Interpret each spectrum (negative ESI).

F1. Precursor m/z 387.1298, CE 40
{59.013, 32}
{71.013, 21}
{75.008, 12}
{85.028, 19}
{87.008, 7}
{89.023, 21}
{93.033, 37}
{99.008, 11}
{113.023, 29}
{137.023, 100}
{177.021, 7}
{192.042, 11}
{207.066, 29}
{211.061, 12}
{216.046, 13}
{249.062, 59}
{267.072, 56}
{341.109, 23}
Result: Ion C17H23O10-, likely [M-H]- of C17H24O10; structure open. Estimated probability 0.82. The spectrum may be mixed. tR 5.2 min.
Annotated peaks: 59.013 = C2H3O2-; 71.013 = C3H3O2-; 75.008 = C2H3O3-; 85.028 = C4H5O2-; 87.008 = C3H3O3-; 89.023 = C3H5O3-; 93.033 = C6H5O-; 99.008 = C4H3O3-; 113.023 = C5H5O3-; 137.023 = C7H5O3-; 192.042 = C10H8O4-•

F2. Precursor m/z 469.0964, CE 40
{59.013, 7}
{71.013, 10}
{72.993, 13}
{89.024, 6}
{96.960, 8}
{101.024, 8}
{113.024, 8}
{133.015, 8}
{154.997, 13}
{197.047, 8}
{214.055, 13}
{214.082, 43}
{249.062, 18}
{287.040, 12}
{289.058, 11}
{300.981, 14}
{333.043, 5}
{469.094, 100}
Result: Tentative composition C18H22NaO13-. Another ion of the same compound would help confirm this. Estimated probability 0.78. tR 5.2 min.
Annotated peaks: 59.013 = C2H3O2-; 71.013 = C3H3O2-; 72.993 = C2HO3-; 89.024 = C3H5O3-; 101.024 = C4H5O3-; 113.024 = C5H5O3-; 287.040 = C11H11O9-; 333.043 = C12H13O11-; 469.094 = precursor

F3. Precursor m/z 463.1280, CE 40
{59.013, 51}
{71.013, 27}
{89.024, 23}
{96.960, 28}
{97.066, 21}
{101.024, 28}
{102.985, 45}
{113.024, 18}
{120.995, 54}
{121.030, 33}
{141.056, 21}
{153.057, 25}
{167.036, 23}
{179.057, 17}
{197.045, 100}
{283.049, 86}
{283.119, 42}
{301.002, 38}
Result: No formula scored well. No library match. The spectrum may be mixed. tR 5.2 min.

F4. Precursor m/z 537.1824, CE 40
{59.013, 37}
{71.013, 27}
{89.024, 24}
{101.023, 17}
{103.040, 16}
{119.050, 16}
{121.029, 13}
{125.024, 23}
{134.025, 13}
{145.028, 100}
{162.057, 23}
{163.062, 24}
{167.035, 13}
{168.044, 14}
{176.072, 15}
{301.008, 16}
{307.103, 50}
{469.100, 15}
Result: [M+HCOO]- of C21H32O13; a weak lead is COc1cc(OC2OC(COC3OC(C)C(O)C(O)C3O)C(O)C(O)C2O)cc(OC)c1OC or something close to it. Estimated probability 0.51. The spectrum may be mixed. tR 5.2 min.
Annotated peaks: 59.013 = C2H3O2-; 71.013 = C3H3O2-; 89.024 = C3H5O3-; 101.023 = C4H5O3-; 103.040 = C4H7O3-; 119.050 = C8H7O-; 121.029 = C7H5O2-; 125.024 = C6H5O3-; 145.028 = C9H5O2-

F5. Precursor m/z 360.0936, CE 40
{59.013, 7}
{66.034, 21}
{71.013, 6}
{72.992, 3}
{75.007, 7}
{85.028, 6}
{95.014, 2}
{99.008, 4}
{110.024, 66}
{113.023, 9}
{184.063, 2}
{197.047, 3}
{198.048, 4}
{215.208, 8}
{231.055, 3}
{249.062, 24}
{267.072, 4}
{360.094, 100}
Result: No formula scored well. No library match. tR 5.2 min.

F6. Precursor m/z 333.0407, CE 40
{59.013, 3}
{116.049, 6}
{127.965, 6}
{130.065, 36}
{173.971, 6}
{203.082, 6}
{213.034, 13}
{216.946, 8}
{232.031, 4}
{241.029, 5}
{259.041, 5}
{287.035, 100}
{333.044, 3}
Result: Ranked ion formulas (unconfirmed): C11H15N2O6P2- 0.29. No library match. tR 5.2 min.

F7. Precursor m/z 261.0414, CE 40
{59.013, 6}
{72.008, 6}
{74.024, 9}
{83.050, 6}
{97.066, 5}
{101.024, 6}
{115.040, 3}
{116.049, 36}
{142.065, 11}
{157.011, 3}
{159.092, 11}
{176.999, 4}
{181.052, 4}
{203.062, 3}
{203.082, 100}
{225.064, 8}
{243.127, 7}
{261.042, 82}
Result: No formula scored well. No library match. The spectrum may be mixed. tR 5.2 min.

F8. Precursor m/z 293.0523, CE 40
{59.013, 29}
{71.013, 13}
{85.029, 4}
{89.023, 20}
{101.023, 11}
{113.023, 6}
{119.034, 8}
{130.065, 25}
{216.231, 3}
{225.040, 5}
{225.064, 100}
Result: No formula scored well. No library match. The spectrum may be mixed. tR 5.2 min.

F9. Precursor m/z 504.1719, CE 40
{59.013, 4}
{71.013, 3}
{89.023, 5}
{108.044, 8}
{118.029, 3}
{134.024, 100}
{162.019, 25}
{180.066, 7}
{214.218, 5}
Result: Ranked ion formulas (unconfirmed): C21H30NO13- 0.94. The first would be C21H31NO13 as [M-H]-. Under C21H30NO13-: fragment formulas: 180.066 C9H10NO3-, 134.024 C7H4NO2-, 108.044 C6H6NO-, 89.023 C3H5O3-, 59.013 C2H3O2-. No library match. The spectrum may be mixed. tR 5.2 min.

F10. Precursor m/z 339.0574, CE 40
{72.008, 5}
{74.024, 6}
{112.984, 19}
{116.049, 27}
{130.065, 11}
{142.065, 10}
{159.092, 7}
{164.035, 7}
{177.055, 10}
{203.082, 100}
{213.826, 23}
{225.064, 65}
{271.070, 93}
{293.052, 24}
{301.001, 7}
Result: No formula scored well. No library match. tR 5.2 min.

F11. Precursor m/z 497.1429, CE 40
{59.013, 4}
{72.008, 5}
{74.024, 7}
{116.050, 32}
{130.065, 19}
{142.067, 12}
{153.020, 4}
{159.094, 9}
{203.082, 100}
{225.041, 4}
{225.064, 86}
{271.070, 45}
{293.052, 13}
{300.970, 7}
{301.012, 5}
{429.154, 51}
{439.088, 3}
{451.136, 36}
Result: No formula scored well. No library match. tR 5.2 min.

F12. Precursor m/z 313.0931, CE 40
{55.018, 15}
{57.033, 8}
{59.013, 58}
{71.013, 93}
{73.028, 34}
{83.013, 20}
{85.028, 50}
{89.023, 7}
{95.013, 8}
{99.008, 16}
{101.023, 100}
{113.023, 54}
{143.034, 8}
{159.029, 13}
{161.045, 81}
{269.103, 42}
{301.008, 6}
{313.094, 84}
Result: No formula scored well. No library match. tR 5.2 min.

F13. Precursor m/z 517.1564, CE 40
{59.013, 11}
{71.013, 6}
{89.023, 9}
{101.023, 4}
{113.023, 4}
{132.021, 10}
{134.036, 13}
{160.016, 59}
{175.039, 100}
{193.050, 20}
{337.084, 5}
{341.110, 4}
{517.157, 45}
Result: [M-H]- of C22H30O14; a weak lead is COc1cc(C=CC(=O)OCC2OC(CO)(OC3OC(CO)C(O)C(O)C3O)C(O)C2O)ccc1O or something close to it. Estimated probability 0.52. tR 5.2 min.
Annotated peaks: 59.013 = C2H3O2-; 71.013 = C3H3O2-; 89.023 = C3H5O3-; 101.023 = C4H5O3-; 113.023 = C5H5O3-; 134.036 = C8H6O2-•; 175.039 = C10H7O3-; 193.050 = C10H9O4-; 517.157 = precursor
Structure candidates for C22H30O14 [M-H]-, most likely first: Arillatose B, COc1cc(C=CC(=O)OCC2OC(OC3(CO)OC(CO)C(O)C3O)C(O)C(O)C2O)ccc1O (0.16); COc1cc(C=CC(=O)OCC2OC(CO)(OC3OC(CO)C(O)C(O)C3O)C(O)C2O)ccc1O (0.07); none of these (0.77)

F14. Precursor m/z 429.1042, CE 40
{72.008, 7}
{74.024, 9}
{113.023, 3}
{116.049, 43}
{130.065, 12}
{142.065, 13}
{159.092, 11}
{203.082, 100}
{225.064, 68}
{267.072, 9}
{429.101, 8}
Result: The ion is C18H21O12-. A better scan would help confirm this. Much of the strong signal is not assigned to this ion. The spectrum may be mixed. tR 5.2 min.

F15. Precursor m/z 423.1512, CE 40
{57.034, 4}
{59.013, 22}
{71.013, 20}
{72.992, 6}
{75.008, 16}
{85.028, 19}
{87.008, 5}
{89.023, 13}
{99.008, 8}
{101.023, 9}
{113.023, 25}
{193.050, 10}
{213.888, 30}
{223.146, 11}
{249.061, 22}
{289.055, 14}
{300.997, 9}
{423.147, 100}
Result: The ion is C17H27O12-. A better scan would help confirm this. Estimated probability 0.97. tR 5.2 min.
Annotated peaks: 57.034 = C3H5O-; 59.013 = C2H3O2-; 71.013 = C3H3O2-; 72.992 = C2HO3-; 75.008 = C2H3O3-; 85.028 = C4H5O2-; 87.008 = C3H3O3-; 89.023 = C3H5O3-; 99.008 = C4H3O3-; 101.023 = C4H5O3-; 113.023 = C5H5O3-; 193.050 = C10H9O4-; 289.055 = C11H13O9-; 423.147 = precursor

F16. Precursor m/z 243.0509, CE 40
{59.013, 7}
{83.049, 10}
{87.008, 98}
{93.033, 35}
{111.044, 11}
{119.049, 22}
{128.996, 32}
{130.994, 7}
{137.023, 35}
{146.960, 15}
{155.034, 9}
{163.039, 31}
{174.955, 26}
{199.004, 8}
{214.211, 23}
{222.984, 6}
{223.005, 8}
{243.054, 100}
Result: No formula scored well. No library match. The spectrum may be mixed. tR 5.2 min.

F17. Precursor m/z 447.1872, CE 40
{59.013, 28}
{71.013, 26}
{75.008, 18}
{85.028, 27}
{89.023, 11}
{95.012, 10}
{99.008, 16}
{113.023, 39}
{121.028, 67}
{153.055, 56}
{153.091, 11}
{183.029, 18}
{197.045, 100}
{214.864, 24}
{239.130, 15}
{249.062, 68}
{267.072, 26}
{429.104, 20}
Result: Tentative composition C20H31O11-. Estimated probability 0.75. The spectrum may be mixed. tR 5.2 min.
Annotated peaks: 59.013 = C2H3O2-; 71.013 = C3H3O2-; 75.008 = C2H3O3-; 85.028 = C4H5O2-; 89.023 = C3H5O3-; 95.012 = C5H3O2-; 99.008 = C4H3O3-; 113.023 = C5H5O3-; 121.028 = C7H5O2-; 153.055 = C8H9O3-; 153.091 = C9H13O2-; 183.029 = C8H7O5-; 197.045 = C9H9O5-

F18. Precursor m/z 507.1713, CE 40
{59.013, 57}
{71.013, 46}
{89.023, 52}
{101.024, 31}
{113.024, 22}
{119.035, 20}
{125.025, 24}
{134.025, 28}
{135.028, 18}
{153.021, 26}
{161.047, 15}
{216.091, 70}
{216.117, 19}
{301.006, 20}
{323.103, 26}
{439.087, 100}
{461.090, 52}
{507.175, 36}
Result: No formula scored well. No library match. tR 5.2 min.

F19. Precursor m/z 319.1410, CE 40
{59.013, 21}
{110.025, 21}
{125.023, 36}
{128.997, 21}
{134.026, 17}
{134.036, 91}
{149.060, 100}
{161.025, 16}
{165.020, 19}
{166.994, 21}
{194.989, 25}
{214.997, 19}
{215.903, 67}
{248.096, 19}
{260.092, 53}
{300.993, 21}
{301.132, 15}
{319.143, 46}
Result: No formula scored well. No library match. The spectrum may be mixed. tR 5.2 min.

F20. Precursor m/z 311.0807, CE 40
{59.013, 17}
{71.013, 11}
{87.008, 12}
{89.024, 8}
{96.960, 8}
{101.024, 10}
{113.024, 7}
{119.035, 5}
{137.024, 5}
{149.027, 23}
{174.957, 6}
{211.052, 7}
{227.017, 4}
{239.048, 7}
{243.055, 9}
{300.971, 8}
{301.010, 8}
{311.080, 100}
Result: Ion C11H19O8S-, likely [M-H]- of C11H20O8S; structure open. A better scan would help confirm this. Estimated probability 0.81. tR 5.2 min.
Annotated peaks: 59.013 = C2H3O2-; 71.013 = C3H3O2-; 87.008 = C3H3O3-; 89.024 = C3H5O3-; 96.960 = HO4S-; 101.024 = C4H5O3-; 113.024 = C5H5O3-; 119.035 = C4H7O4-; 137.024 = C7H5O3-; 149.027 = C5H9O3S-; 311.080 = precursor

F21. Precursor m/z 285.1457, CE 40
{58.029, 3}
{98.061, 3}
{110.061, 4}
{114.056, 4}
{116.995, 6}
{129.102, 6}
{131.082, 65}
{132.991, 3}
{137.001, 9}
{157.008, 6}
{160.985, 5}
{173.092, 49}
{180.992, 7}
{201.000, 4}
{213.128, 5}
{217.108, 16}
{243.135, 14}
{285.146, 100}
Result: Losses from the precursor: C2H2O to 243.135. Ranked ion formulas (unconfirmed): C13H21N2O5- 0.83. Under C13H21N2O5-: peaks explained: 217.108 C10H17O5-, 173.092 C7H13N2O3-, 131.082 C5H11N2O2-, 129.102 C6H13N2O-, 114.056 C5H8NO2-, 110.061 C6H8NO-, 98.061 C5H8NO-, 58.029 C2H4NO-. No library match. tR 5.2 min.

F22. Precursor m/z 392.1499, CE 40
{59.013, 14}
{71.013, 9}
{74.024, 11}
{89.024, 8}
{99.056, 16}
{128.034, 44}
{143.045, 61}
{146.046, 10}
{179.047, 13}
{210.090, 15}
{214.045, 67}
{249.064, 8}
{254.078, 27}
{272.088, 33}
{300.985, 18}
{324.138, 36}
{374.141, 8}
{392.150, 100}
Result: Ranked ion formulas (unconfirmed): C15H26N3O7S- 0.88. The first would be C15H27N3O7S as [M-H]-. Under C15H26N3O7S-: main product ions: 210.090 C6H16N3O3S-, 146.046 C5H8NO4-, 143.045 C5H7N2O3-, 128.034 C5H6NO3-, 99.056 C4H7N2O-, 89.024 C3H5O3-, 74.024 C2H4NO2-, 71.013 C3H3O2-, 59.013 C2H3O2-. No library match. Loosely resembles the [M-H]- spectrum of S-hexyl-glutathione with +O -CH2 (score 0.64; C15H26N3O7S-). tR 5.2 min.

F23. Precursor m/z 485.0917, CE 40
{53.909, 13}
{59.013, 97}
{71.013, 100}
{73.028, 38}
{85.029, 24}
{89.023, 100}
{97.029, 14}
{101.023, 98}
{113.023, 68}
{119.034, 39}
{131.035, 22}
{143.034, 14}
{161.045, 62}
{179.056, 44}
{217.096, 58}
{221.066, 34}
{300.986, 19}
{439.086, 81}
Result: Tentative composition C18H22NaO14-. Another ion of the same compound would help confirm this. Estimated probability 0.85. The spectrum may be mixed. tR 5.2 min.
Annotated peaks: 59.013 = C2H3O2-; 71.013 = C3H3O2-; 73.028 = C3H5O2-; 85.029 = C4H5O2-; 89.023 = C3H5O3-; 97.029 = C5H5O2-; 101.023 = C4H5O3-; 113.023 = C5H5O3-; 119.034 = C4H7O4-; 131.035 = C5H7O4-; 143.034 = C6H7O4-; 161.045 = C6H9O5-; 221.066 = C8H13O7-

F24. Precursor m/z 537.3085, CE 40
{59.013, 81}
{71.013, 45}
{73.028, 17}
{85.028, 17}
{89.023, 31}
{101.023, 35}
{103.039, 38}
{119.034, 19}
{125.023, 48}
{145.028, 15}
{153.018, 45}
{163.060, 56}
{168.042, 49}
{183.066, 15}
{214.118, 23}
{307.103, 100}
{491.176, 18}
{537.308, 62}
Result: Ranked ion formulas (unconfirmed): C30H41N4O5- 0.24. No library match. The spectrum may be mixed. tR 5.2 min.

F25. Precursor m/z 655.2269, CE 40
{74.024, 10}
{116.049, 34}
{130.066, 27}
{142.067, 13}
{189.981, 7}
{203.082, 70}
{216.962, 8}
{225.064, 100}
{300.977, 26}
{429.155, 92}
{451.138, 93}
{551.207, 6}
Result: No formula scored well. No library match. tR 5.2 min.

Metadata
Species: Triticum aestivum
MS platform: Thermo Q Exactive HF-X Orbitrap
Sample metadata: strain: Zhoumai 22; extract: 80% methanol; method: negative polarity, C18; material: grain; cultivar: ZM22; chromatography: Reversed phase; Thermo Hypersil GOLD C18 (100 x 2.1mm, 1.9um)
Project: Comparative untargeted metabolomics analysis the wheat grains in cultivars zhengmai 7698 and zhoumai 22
